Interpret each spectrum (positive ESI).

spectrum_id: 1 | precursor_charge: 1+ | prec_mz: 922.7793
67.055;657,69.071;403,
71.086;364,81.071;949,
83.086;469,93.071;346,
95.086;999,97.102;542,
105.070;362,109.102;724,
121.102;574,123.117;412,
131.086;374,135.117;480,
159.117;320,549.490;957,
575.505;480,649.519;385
Small ions: 159.117 C12H15+, 135.117 C10H15+, 131.086 C10H11+, 123.117 C9H15+, 121.102 C9H13+, 109.102 C8H13+, 105.070 C8H9+, 97.102 C7H13+, 95.086 C7H11+, 93.071 C7H9+, 83.086 C6H11+, 81.071 C6H9+, 71.086 C5H11+, 69.071 C5H9+, 67.055 C5H7+. No confident formula. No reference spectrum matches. Retention 1159 s. Energy setting: 27.5.

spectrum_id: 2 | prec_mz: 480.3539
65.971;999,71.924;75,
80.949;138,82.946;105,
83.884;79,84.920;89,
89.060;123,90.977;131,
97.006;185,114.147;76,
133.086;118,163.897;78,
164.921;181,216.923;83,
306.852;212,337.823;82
Small ions: 133.086 C6H13O3+, 89.060 C4H9O2+. No confident formula. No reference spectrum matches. Retention 105 s. Energy setting: 27.5.

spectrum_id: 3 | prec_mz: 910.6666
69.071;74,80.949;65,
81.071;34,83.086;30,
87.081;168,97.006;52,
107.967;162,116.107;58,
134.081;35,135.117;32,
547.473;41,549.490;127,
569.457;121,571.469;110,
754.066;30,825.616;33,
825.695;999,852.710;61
Small ions: 116.107 C6H14NO+, 87.081 C5H11O+, 69.071 C5H9+. No confident formula. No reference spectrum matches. Retention 1164 s. Energy setting: 27.5.

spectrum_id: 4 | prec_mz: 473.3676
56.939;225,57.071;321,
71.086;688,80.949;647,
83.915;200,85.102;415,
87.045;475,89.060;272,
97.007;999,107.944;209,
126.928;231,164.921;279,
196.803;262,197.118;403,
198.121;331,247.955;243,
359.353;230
Small ions: 89.060 C4H9O2+, 87.045 C4H7O2+, 85.102 C6H13+, 71.086 C5H11+. Possible markers: 89.060 (polyethylene glycol unit). No confident formula. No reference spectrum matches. Retention 210 s. Energy setting: 27.5.

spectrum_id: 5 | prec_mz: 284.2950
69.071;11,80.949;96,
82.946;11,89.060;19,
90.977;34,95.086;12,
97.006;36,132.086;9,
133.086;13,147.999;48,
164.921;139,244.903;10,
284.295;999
Tentative composition C18H38NO+. This spectrum alone may not be enough to confirm it. The spectrum may be mixed. Retention 225 s. Energy setting: 27.5.

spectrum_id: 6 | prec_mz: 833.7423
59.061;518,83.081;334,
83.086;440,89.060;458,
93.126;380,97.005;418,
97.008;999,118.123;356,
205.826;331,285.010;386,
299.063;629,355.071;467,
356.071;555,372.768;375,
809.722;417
Tentative composition C52H98NO6+. What was isolated is the M+1 isotope of that ion. Retention 1086 s. Energy setting: 27.5.

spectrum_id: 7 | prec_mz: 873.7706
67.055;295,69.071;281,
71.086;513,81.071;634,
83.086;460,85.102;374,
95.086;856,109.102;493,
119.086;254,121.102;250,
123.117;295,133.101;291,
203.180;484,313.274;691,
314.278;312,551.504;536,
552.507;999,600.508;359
Small ions: 133.101 C10H13+, 123.117 C9H15+, 121.102 C9H13+, 119.086 C9H11+, 109.102 C8H13+, 95.086 C7H11+, 85.102 C6H13+, 83.086 C6H11+, 81.071 C6H9+, 71.086 C5H11+, 69.071 C5H9+, 67.055 C5H7+. No confident formula. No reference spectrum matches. Retention 1223 s. Energy setting: 27.5.

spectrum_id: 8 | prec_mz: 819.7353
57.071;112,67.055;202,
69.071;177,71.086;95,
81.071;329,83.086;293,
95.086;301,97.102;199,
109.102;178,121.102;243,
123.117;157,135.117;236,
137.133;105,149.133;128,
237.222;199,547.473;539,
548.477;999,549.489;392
Small ions: 149.133 C11H17+, 137.133 C10H17+, 135.117 C10H15+, 123.117 C9H15+, 121.102 C9H13+, 109.102 C8H13+, 97.102 C7H13+, 95.086 C7H11+, 83.086 C6H11+, 81.071 C6H9+, 71.086 C5H11+, 69.071 C5H9+, 67.055 C5H7+. No confident formula. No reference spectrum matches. Retention 1161 s. Energy setting: 27.5.

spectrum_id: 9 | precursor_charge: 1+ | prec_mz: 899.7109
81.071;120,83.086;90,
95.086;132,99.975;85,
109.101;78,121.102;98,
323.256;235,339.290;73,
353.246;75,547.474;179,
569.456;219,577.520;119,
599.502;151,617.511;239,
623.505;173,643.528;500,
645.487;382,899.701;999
Small ions: 121.102 C9H13+, 109.101 C8H13+, 95.086 C7H11+, 83.086 C6H11+, 81.071 C6H9+. No confident formula. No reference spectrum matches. Retention 1075 s. Energy setting: 27.5.

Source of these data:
Source: Homo sapiens
Acquired on: Thermo Q Exactive Orbitrap
Method: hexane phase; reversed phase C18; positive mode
Time: day 19
Strain: TERT-hWA
Extract: hexane phase
Material: Adipocyte spheroids
Treatment: adipogenic differentiation cocktail
Data set: Time-resolved lipidomics analysis of TERT-hWA adipocytes upon differentiation
Accession: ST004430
